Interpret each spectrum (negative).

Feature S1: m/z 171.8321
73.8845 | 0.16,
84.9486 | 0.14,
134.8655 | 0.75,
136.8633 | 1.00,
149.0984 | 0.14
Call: Reads as inorganic or metal-containing ion. A better scan would help confirm this. Confidence 0.78. RT = 0.6 min Collision energy 77.

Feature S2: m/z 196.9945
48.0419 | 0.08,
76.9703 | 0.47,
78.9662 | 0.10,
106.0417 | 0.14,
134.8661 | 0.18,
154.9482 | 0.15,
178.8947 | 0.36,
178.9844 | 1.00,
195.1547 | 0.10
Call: Reads as inorganic or metal-containing ion. Confidence 0.80. RT = 0.6 min Collision energy 77.

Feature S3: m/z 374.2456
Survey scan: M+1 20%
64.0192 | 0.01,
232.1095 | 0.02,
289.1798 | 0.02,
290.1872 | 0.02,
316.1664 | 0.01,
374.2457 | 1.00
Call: Tentatively CC(C)(C)C(=O)Nc1cc(NC(=O)C(C)(C)C)cc(NC(=O)C(C)(C)C)c1 (C21H33N3O3, [M-H]-). Likely class: Benzene and substituted derivatives. Confidence 0.55. RT = 0.7 min Collision energy 77.
Ranked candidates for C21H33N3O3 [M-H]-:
  CC(C)(C)C(=O)Nc1cc(NC(=O)C(C)(C)C)cc(NC(=O)C(C)(C)C)c1: 0.55
  none of these: 0.45

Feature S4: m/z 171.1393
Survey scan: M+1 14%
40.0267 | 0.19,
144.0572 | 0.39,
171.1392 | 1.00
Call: Ion formula C10H19O2-; adduct and structure open. A better scan would help confirm this. RT = 0.6 min Collision energy 77.

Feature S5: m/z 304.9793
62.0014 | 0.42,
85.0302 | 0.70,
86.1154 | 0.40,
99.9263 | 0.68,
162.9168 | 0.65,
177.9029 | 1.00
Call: Reads as inorganic or metal-containing ion. Confidence 0.80. RT = 0.6 min Collision energy 77.

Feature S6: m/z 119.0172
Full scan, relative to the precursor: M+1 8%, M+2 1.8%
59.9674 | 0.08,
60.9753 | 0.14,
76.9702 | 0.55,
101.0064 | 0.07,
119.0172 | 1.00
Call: Ion formula probably C4H7O2S-. Likely class: Sulfonyls. Confidence 0.51. RT = 0.6 min Collision energy 77.

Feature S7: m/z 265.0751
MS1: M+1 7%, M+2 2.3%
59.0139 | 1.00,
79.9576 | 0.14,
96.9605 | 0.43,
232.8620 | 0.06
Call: Ion formula probably C10H17O6S-. A better scan would help confirm this. Confidence 0.83. RT = 0.6 min Collision energy 77.

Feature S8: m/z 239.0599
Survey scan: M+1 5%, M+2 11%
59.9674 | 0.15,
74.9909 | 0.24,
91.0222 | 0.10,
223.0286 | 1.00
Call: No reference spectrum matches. Candidate ion formulas, none certain: C8H15O6S- (100% of fragment height). If right, neutral C8H16O6S, [M-H]-. RT = 0.7 min Collision energy 77.

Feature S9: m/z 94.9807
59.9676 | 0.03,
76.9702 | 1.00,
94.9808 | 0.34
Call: Likely formula CH4O3S ([M-H]-, ion CH3O3S-). A better scan would help confirm this. Confidence 0.71. RT = 0.6 min Collision energy 77.
Ranked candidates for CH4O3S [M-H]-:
  Methanesulfonic acid, CS(=O)(=O)O: 0.29
  C=S(=O)(O)O: 0.05
  hydroxymethanesulfinic acid, O=S(O)CO: 0.03
  none of these: 0.63

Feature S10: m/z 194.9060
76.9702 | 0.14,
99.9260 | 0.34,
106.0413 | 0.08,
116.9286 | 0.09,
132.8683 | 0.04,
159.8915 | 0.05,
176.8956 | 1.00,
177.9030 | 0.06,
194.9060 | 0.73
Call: Reads as inorganic or metal-containing ion. Confidence 0.80. RT = 0.6 min Collision energy 77.

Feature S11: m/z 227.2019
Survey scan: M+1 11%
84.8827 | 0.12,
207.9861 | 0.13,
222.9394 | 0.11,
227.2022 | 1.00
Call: Ion formula C14H27O2-; adduct and structure open. RT = 0.6 min Collision energy 77.

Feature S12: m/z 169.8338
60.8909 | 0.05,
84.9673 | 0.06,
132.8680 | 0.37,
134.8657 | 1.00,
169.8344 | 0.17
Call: Reads as inorganic or metal-containing ion. Confidence 0.65. RT = 0.7 min Collision energy 77.

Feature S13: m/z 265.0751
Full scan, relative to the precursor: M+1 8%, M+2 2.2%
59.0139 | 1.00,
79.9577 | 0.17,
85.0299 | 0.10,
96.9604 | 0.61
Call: Ion formula probably C10H17O6S-. A better scan would help confirm this. Confidence 0.83. RT = 0.7 min Collision energy 77.

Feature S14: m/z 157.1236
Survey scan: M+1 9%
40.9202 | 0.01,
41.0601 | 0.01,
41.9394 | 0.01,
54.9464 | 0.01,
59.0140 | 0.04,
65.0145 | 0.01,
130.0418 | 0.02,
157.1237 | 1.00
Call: Likely formula C9H18O2 ([M-H]-, ion C9H17O2-). RT = 0.7 min Collision energy 77.

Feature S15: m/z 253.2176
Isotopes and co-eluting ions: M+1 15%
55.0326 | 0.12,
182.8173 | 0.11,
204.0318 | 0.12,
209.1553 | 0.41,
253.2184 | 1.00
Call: Likely formula C16H30O2 ([M-H]-, ion C16H29O2-). Confidence 0.78. RT = 0.6 min Collision energy 77.

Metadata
Organism: Escherichia coli
MS platform: Thermo Orbitrap Exploris 240
Sample metadata: time: 2 h; strain: clinical isolate; dose: 4x MIC; material: bacterial cell pellet
Study: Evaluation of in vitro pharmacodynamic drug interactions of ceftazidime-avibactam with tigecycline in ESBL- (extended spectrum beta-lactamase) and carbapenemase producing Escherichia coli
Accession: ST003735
